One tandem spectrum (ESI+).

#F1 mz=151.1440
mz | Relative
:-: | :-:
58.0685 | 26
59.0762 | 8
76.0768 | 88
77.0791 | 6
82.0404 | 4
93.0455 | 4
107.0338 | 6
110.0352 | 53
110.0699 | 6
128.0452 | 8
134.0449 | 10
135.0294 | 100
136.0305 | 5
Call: Ion formula C6H19N2O2+; adduct and structure open. This scan alone may not settle the call. Much of the strong signal is not assigned to this ion. Eluted at 0.3 min.

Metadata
Source given for the study: food metagenome
MS platform: maXis
Study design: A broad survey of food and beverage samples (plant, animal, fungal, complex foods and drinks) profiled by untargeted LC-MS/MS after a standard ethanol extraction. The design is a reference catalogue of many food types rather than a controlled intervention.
Material: Smelt_raw
Method: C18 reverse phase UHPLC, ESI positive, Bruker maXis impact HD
Extract: ethanol-water (19:1)
Setting: solid material, frozen
Study: GFOP - Food - Beverage - Data set 1
Repository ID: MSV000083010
